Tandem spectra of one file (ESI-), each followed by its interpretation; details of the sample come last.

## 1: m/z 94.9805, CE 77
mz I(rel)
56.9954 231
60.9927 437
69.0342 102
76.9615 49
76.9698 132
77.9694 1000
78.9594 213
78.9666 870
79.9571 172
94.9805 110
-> Reads as inorganic or metal-containing ion. Elutes at 13.2 min.

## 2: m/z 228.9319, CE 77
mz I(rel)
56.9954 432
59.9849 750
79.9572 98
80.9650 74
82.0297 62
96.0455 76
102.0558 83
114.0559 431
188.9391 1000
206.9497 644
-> Unassigned. Elutes at 13.0 min.

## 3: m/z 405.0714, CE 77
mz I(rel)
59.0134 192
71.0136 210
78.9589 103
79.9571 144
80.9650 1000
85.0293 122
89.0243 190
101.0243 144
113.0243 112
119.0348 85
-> Ion formula probably C12H21O13S-. This ion alone may not settle the call. Elutes at 13.0 min.
Peaks: 59.0134: C2H3O2-; 71.0136: C3H3O2-; 80.9650: HO3S-; 85.0293: C4H5O2-; 89.0243: C3H5O3-; 101.0243: C4H5O3-; 113.0243: C5H5O3-; 119.0348: C4H7O4-

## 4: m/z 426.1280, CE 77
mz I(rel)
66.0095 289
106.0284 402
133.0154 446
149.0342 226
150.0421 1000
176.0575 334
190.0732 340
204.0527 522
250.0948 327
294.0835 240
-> Losses from the precursor: C6H8O6 to 250.0948. Elutes at 13.2 min.

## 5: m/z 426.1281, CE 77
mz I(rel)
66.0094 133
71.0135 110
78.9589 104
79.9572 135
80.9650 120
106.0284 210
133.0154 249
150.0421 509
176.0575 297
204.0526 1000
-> Small ions: 71.0135 C3H3O2-. Elutes at 12.9 min.

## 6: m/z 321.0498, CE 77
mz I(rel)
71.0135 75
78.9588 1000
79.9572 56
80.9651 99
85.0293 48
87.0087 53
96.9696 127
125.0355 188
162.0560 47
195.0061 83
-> Tentatively Thymidine 5'-monophosphate, Cc1cn(C2CC(O)C(COP(=O)(O)O)O2)c(=O)nc1O or a related isomer (C10H15N2O8P, [M-H]-). Elutes at 13.3 min.
Peaks: 71.0135: C3H3O2-; 78.9588: O3P-; 85.0293: C4H5O2-; 87.0087: C3H3O3-; 96.9696: H2O4P-; 125.0355: C5H5N2O2-; 162.0560: C9H8NO2-; 195.0061: C5H8O6P-
Structure candidates for C10H15N2O8P [M-H]-, most likely first: Thymidine 5'-monophosphate, Cc1cn(C2CC(O)C(COP(=O)(O)O)O2)c(=O)nc1O, p=0.11; Cc1cn(C2CC(OP(=O)(O)O)C(CO)O2)c(=O)[nH]c1=O, p=0.06; other, p=0.83

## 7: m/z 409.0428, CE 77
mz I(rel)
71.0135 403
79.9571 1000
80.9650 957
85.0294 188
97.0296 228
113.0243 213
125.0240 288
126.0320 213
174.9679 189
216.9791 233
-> C12H18NaO12S-; most likely C12H20O12S as [M+Na-2H]-. No structure assigned. This ion alone may not settle the call. Elutes at 13.1 min.
Peaks: 71.0135: C3H3O2-; 80.9650: HO3S-; 85.0294: C4H5O2-; 97.0296: C5H5O2-; 113.0243: C5H5O3-; 125.0240: C6H5O3-; 126.0320: C6H6O3-•; 174.9679: C3H4NaO5S-; 216.9791: C5H6NaO6S-

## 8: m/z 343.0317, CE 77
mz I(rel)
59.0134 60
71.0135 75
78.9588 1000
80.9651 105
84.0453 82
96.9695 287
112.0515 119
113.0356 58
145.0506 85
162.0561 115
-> Small ions: 145.0506 C6H9O4-, 113.0356 C4H5N2O2-, 112.0515 C4H6N3O-, 84.0453 C4H6NO-, 71.0135 C3H3O2-, 59.0134 C2H3O2-. The spectrum may be mixed. Elutes at 13.2 min.

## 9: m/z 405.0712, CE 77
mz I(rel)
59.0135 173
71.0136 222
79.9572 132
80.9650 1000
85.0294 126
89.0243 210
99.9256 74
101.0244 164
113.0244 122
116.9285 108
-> Ion formula probably C12H21O13S-. This ion alone may not settle the call. Elutes at 13.2 min.
Peaks: 59.0135: C2H3O2-; 71.0136: C3H3O2-; 80.9650: HO3S-; 85.0294: C4H5O2-; 89.0243: C3H5O3-; 101.0244: C4H5O3-; 113.0244: C5H5O3-

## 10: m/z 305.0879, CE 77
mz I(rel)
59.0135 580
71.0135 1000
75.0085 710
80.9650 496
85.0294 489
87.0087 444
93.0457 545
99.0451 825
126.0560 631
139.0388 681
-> Composition C12H17O9-; not identified further. This ion alone may not settle the call. Elutes at 13.0 min.

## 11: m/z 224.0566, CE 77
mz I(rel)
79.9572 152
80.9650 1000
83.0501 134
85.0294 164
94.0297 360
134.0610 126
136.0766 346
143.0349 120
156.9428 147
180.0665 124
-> C10H10NO5-; most likely C10H11NO5 as [M-H]-. No structure assigned. Elutes at 13.2 min.
Peaks: 83.0501: C5H7O-; 85.0294: C4H5O2-; 94.0297: C5H4NO-; 134.0610: C8H8NO-; 136.0766: C8H10NO-; 143.0349: C6H7O4-; 180.0665: C9H10NO3-

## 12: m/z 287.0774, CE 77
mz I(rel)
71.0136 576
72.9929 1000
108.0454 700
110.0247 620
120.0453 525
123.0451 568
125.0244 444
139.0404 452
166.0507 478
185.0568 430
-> C12H15O8-; most likely C12H16O8 as [M-H]-. No structure assigned. Elutes at 13.2 min.
Peaks: 71.0136: C3H3O2-; 72.9929: C2HO3-; 123.0451: C7H7O2-; 125.0244: C6H5O3-; 139.0404: C7H7O3-

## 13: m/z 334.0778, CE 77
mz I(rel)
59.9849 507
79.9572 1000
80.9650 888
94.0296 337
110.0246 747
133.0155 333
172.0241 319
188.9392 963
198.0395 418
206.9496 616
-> C11H13N5NaO6-; most likely C11H15N5O6 as [M+Na-2H]-. No structure assigned. This ion alone may not settle the call. Elutes at 13.1 min.
Peaks: 94.0296: C5H4NO-; 110.0246: C5H4NO2-; 172.0241: C5H3N5NaO-; 198.0395: C7H5N5NaO-

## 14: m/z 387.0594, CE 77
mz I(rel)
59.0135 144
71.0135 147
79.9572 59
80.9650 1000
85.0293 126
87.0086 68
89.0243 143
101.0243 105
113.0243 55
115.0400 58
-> C12H19O12S-; most likely C12H20O12S as [M-H]-. No structure assigned. Elutes at 13.1 min.
Peaks: 59.0135: C2H3O2-; 71.0135: C3H3O2-; 80.9650: HO3S-; 85.0293: C4H5O2-; 87.0086: C3H3O3-; 89.0243: C3H5O3-; 101.0243: C4H5O3-; 113.0243: C5H5O3-; 115.0400: C5H7O3-

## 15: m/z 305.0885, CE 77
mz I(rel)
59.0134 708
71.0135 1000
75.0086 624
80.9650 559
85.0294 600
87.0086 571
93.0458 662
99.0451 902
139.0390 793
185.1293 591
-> Ion formula probably C12H17O9-. This ion alone may not settle the call. Elutes at 13.0 min.
Peaks: 59.0134: C2H3O2-; 71.0135: C3H3O2-; 75.0086: C2H3O3-; 85.0294: C4H5O2-; 87.0086: C3H3O3-; 99.0451: C5H7O2-; 139.0390: C7H7O3-

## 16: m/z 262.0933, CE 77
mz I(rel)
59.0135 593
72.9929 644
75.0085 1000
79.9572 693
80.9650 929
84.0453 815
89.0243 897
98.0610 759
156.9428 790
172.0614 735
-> Ion formula probably C10H16NO7-. Elutes at 13.3 min.
Peaks: 59.0135: C2H3O2-; 72.9929: C2HO3-; 75.0085: C2H3O3-; 84.0453: C4H6NO-; 89.0243: C3H5O3-; 98.0610: C5H8NO-; 172.0614: C7H10NO4-

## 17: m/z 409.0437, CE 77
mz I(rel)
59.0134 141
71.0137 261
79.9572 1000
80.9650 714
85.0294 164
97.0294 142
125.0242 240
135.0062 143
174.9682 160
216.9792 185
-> Ion formula probably C12H18NaO12S-. This ion alone may not settle the call. Elutes at 13.1 min.
Peaks: 59.0134: C2H3O2-; 71.0137: C3H3O2-; 80.9650: HO3S-; 85.0294: C4H5O2-; 97.0294: C5H5O2-; 125.0242: C6H5O3-; 135.0062: C5H4NaO3-; 174.9682: C3H4NaO5S-; 216.9792: C5H6NaO6S-

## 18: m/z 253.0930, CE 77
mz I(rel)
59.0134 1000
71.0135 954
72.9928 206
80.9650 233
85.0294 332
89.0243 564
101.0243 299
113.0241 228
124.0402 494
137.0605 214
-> C9H17O8-; most likely C9H18O8 as [M-H]-. No structure assigned. Elutes at 13.1 min.
Peaks: 59.0134: C2H3O2-; 71.0135: C3H3O2-; 72.9928: C2HO3-; 85.0294: C4H5O2-; 89.0243: C3H5O3-; 101.0243: C4H5O3-; 113.0241: C5H5O3-; 137.0605: C8H9O2-

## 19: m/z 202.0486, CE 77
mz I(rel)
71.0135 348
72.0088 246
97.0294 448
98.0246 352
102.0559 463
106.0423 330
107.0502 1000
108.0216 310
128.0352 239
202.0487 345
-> [M+Na-2H]- of C9H11NO3, probably Tyrosine, NC(Cc1ccc(O)cc1)C(=O)O. This ion alone may not settle the call. Elutes at 13.2 min.
Peaks: 71.0135: C3H3O2-; 72.0088: C2H2NO2-; 97.0294: C5H5O2-; 98.0246: C4H4NO2-; 106.0423: C7H6O-•; 107.0502: C7H7O- (*Cc1ccc(O)cc1); 108.0216: C6H4O2-•; 128.0352: C5H6NO3-; 202.0487: C9H9NNaO3- precursor

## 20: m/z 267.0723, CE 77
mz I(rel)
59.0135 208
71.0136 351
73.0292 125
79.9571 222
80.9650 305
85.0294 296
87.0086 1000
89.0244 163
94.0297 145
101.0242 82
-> Ion formula probably C9H15O9-. Elutes at 13.1 min.
Peaks: 59.0135: C2H3O2-; 71.0136: C3H3O2-; 73.0292: C3H5O2-; 85.0294: C4H5O2-; 87.0086: C3H3O3-; 89.0244: C3H5O3-; 101.0242: C4H5O3-

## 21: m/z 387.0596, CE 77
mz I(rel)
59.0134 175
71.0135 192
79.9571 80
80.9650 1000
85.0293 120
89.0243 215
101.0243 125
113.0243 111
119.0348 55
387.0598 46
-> C12H19O12S-; most likely C12H20O12S as [M-H]-. No structure assigned. Elutes at 13.1 min.
Peaks: 59.0134: C2H3O2-; 71.0135: C3H3O2-; 80.9650: HO3S-; 85.0293: C4H5O2-; 89.0243: C3H5O3-; 101.0243: C4H5O3-; 113.0243: C5H5O3-; 119.0348: C4H7O4-; 387.0598: C12H19O12S- precursor

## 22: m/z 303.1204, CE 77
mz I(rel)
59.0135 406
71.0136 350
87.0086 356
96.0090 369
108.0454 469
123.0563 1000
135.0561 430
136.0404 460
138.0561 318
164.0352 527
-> Ion formula probably C12H19N2O7-. This ion alone may not settle the call. Elutes at 13.2 min.
Peaks: 59.0135: C2H3O2-; 71.0136: C3H3O2-; 87.0086: C3H3O3-; 96.0090: C4H2NO2-; 108.0454: C6H6NO-; 123.0563: C6H7N2O-; 135.0561: C7H7N2O-; 136.0404: C7H6NO2-; 138.0561: C7H8NO2-; 164.0352: C8H6NO3-

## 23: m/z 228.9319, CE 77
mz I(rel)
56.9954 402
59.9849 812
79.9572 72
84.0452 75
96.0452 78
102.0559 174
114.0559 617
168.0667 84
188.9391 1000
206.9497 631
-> No annotation. Elutes at 13.3 min.

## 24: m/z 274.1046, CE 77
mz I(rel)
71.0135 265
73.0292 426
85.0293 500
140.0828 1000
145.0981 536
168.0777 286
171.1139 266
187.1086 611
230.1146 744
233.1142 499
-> C10H16N3O6-; most likely C10H17N3O6 as [M-H]-. No structure assigned. Elutes at 13.3 min.
Peaks: 71.0135: C3H3O2-; 73.0292: C3H5O2-; 85.0293: C4H5O2-; 140.0828: C6H10N3O-; 145.0981: C6H13N2O2-; 168.0777: C7H10N3O2-; 171.1139: C8H15N2O2-; 187.1086: C8H15N2O3-; 230.1146: C9H16N3O4-
Structure candidates for C10H17N3O6 [M-H]-, most likely first: Norophthalmic acid, CC(NC(=O)CCC(N)C(=O)O)C(=O)NCC(=O)O, p=0.10; other, p=0.90

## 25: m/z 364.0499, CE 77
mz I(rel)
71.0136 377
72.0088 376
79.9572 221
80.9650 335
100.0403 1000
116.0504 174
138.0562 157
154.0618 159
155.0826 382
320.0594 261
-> Losses from the precursor: CO2 to 320.0594. Small ions: 155.0826 C7H11N2O2-, 154.0618 C6H8N3O2-, 138.0562 C7H8NO2-, 116.0504 C8H6N-, 100.0403 C4H6NO2-, 72.0088 C2H2NO2-, 71.0136 C3H3O2-. Elutes at 13.3 min.

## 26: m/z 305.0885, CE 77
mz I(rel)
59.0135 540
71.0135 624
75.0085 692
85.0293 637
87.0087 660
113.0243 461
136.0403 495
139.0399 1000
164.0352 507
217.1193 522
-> Ion formula probably C12H17O9-. This ion alone may not settle the call. Elutes at 13.2 min.
Peaks: 59.0135: C2H3O2-; 71.0135: C3H3O2-; 75.0085: C2H3O3-; 85.0293: C4H5O2-; 87.0087: C3H3O3-; 113.0243: C5H5O3-; 139.0399: C7H7O3-

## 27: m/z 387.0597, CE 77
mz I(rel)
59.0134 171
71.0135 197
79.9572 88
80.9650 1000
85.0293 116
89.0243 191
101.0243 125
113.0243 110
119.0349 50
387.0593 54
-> C12H19O12S-; most likely C12H20O12S as [M-H]-. No structure assigned. Elutes at 13.3 min.
Peaks: 59.0134: C2H3O2-; 71.0135: C3H3O2-; 80.9650: HO3S-; 85.0293: C4H5O2-; 89.0243: C3H5O3-; 101.0243: C4H5O3-; 113.0243: C5H5O3-; 119.0349: C4H7O4-; 387.0593: C12H19O12S- precursor

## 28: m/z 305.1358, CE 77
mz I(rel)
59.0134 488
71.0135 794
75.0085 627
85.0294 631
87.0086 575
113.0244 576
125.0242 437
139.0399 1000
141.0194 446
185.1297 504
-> Small ions: 141.0194 C6H5O4-, 139.0399 C7H7O3-, 125.0242 C6H5O3-, 113.0244 C5H5O3-, 87.0086 C3H3O3-, 85.0294 C4H5O2-, 75.0085 C2H3O3-, 71.0135 C3H3O2-, 59.0134 C2H3O2-. Possible markers: 113.0244 (hexuronic acid or hexose fragment). The spectrum may be mixed. Elutes at 13.2 min.

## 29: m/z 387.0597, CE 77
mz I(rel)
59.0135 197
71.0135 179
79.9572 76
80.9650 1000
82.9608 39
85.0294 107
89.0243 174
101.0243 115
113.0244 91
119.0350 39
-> C12H19O12S-; most likely C12H20O12S as [M-H]-. No structure assigned. Elutes at 13.0 min.
Peaks: 59.0135: C2H3O2-; 71.0135: C3H3O2-; 80.9650: HO3S-; 85.0294: C4H5O2-; 89.0243: C3H5O3-; 101.0243: C4H5O3-; 113.0244: C5H5O3-

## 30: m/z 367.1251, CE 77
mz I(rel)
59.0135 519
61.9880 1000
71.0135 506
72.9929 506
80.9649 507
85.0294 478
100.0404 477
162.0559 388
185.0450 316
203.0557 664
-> Small ions: 100.0404 C4H6NO2-, 85.0294 C4H5O2-, 72.9929 C2HO3-, 71.0135 C3H3O2-, 59.0135 C2H3O2-. Formula candidates: C15H19N4O7- (89% of fragment height). Elutes at 13.1 min.

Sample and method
Source given for the study: Mus musculus
Mass spectrometer: Thermo Q Exactive Orbitrap
This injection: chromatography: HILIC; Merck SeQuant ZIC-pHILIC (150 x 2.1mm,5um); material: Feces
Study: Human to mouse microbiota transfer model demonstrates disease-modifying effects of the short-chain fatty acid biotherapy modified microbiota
